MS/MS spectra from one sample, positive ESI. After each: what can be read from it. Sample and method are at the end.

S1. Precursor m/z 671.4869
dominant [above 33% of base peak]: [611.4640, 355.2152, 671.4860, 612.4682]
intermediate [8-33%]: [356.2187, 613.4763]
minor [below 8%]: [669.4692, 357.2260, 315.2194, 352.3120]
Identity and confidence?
Tentatively Uvaricin, CCCCCCCCCCC(OC(C)=O)C1CCC(C2CCC(C(O)CCCCCCCCCCCCC3=CC(C)OC3=O)O2)O1 or a related isomer (C39H68O7, [M+Na]+). Elutes at 10.0 min.

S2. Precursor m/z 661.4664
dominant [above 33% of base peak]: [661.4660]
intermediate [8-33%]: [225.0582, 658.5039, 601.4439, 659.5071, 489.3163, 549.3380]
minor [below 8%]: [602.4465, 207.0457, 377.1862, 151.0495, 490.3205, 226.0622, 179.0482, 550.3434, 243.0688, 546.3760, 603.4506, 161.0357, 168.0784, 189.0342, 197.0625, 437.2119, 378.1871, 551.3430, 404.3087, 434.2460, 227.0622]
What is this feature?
Ion formula probably C37H66NaO8+. Elutes at 10.2 min.

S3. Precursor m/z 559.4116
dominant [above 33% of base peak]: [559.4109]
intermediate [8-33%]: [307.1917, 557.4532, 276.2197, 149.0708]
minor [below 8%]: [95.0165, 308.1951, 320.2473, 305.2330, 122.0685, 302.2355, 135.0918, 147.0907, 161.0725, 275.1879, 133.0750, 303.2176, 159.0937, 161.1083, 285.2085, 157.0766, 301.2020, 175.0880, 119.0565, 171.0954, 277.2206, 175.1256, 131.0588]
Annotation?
Low-mass fragments fit 157.0766 C10H9N2+, 135.0918 C8H11N2+. No confident formula. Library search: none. Elutes at 10.3 min.

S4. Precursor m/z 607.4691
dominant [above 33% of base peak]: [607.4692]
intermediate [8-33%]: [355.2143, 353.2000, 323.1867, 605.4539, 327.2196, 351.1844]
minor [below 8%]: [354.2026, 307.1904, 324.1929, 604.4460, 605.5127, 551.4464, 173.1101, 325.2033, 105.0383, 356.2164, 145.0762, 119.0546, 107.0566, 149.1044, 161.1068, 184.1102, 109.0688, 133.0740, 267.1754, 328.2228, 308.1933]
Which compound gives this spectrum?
Low-mass fragments fit 161.1068 C10H13N2+, 145.0762 C9H9N2+. No confident formula. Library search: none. Elutes at 10.4 min.

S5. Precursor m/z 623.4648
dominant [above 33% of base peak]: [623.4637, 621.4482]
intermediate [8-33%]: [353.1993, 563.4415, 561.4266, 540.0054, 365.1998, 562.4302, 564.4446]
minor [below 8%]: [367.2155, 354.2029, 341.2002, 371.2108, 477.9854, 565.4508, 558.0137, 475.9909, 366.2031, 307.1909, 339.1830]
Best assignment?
Losses from the precursor: C2H4O2 to 563.4415. Formula candidates: C35H63N2O7+, score 0.09. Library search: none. Elutes at 10.4 min.

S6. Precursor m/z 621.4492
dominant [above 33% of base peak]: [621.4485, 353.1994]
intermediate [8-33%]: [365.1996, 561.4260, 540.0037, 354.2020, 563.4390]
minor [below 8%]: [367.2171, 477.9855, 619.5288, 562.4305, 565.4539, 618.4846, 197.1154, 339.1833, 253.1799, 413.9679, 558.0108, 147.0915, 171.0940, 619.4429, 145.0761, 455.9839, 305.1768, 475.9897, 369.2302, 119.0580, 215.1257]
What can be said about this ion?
Losses from the precursor: C2H4O2 to 561.4260. No confident formula. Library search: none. Elutes at 10.4 min.

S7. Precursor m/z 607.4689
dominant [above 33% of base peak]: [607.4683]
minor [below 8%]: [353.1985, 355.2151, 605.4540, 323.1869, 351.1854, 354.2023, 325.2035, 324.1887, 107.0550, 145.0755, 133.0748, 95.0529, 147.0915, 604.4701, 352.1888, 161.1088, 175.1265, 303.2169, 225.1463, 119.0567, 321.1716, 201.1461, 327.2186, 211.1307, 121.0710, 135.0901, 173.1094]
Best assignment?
Low-mass fragments fit 145.0755 C9H9N2+. No confident formula. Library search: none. Elutes at 10.5 min.

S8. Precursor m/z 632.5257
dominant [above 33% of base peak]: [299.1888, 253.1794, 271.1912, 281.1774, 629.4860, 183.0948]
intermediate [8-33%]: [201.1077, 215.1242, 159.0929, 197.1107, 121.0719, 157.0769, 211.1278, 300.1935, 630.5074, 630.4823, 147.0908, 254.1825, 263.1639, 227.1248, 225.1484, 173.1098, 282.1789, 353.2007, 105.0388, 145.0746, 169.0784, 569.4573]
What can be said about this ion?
Formula candidates: C39H70NO5+, score 0.50. The first would be C39H66O5 as [M+NH4]+. If C39H70NO5+: assigned ions: 569.4573 C37H61O4+, 271.1912 C15H27O4+, 263.1639 C16H23O3+, 253.1794 C15H25O3+, 225.1484 C13H21O3+. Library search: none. Elutes at 10.6 min.

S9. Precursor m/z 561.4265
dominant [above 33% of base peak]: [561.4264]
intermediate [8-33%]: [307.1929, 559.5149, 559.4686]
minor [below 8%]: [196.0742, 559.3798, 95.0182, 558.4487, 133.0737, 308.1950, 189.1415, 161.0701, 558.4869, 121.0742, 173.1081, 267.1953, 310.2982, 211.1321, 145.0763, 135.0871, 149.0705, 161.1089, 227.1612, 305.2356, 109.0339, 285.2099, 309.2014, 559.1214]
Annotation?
Low-mass fragments fit 149.0705 C8H9N2O+, 145.0763 C9H9N2+. No confident formula. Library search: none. Elutes at 10.6 min.

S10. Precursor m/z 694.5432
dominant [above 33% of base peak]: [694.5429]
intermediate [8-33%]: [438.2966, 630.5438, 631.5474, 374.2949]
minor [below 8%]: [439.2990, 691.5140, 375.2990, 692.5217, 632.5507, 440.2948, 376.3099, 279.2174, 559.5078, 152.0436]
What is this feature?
Likely inorganic or metal-containing ion. This scan alone may not settle the call. Elutes at 10.7 min.

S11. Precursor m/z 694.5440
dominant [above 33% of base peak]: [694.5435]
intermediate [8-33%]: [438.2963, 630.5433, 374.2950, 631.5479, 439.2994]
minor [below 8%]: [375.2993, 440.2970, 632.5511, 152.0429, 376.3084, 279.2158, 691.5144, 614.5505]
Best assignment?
Likely inorganic or metal-containing ion. This scan alone may not settle the call. Elutes at 10.7 min.

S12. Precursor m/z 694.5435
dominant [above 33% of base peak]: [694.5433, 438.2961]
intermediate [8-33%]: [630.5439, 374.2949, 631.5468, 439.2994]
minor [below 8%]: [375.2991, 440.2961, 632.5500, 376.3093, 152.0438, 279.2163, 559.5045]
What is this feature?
Likely inorganic or metal-containing ion. This scan alone may not settle the call. Elutes at 10.7 min.

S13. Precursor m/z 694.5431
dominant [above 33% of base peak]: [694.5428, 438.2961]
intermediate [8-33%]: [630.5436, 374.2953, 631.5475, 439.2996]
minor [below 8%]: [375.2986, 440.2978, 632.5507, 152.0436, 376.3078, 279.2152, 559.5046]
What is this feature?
Likely inorganic or metal-containing ion. This scan alone may not settle the call. Elutes at 10.7 min.

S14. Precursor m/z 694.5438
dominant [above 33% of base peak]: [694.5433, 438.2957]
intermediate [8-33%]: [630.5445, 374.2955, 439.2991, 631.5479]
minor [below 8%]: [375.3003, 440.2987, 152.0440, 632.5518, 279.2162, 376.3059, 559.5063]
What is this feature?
Likely inorganic or metal-containing ion. This scan alone may not settle the call. Elutes at 10.8 min.

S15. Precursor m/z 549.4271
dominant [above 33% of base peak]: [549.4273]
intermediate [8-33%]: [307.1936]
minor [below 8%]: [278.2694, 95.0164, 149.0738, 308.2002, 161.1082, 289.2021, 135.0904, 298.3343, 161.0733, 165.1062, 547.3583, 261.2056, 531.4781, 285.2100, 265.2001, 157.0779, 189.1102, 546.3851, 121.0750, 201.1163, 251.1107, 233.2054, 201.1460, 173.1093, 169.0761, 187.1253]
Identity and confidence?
No confident formula. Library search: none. Elutes at 10.8 min.

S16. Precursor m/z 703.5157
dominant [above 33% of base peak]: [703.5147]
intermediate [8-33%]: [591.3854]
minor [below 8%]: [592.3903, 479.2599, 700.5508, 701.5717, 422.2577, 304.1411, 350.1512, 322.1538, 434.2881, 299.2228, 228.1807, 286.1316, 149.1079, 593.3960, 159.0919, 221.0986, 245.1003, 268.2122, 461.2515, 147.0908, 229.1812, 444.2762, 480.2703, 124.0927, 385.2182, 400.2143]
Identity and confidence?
Low-mass fragments fit 149.1079 C9H13N2+. No confident formula. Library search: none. Elutes at 10.9 min.

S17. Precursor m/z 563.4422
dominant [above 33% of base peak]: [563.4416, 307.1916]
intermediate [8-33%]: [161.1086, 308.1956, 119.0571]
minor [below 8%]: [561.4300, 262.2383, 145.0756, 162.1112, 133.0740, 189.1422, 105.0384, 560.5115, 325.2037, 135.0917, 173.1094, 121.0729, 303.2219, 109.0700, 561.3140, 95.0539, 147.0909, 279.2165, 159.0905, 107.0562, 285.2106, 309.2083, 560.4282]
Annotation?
Low-mass fragments fit 145.0756 C9H9N2+, 135.0917 C8H11N2+. No confident formula. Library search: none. Elutes at 10.9 min.

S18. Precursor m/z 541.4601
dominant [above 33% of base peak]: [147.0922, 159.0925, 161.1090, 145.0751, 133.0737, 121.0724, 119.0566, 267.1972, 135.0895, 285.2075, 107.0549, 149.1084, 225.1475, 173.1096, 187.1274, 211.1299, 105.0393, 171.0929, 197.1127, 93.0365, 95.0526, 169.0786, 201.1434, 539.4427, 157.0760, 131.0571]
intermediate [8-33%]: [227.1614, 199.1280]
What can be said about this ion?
Low-mass fragments fit 157.0760 C10H9N2+. No confident formula. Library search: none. Elutes at 11.0 min.

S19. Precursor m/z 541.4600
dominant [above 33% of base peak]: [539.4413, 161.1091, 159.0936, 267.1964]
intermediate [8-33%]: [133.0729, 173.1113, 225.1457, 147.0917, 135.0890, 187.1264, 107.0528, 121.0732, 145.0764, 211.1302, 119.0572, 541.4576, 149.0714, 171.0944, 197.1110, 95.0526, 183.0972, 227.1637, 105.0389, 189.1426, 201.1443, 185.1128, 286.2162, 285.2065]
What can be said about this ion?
Low-mass fragments fit 145.0764 C9H9N2+. No confident formula. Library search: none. Elutes at 11.0 min.

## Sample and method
Species: Sarcophyton glaucum
MS platform: maXis
Method: C18 reverse phase, ESI positive, maXis
Latitude and longitude as deposited: 7.27 N, 134.53 E
Extract: dichloromethane-methanol (1:1)
Material: soft coral crude extract
Strain: S. glaucum clade F
Setting: Short Drop-Off
Study: Sarcophyton coral samples from Palau
MassIVE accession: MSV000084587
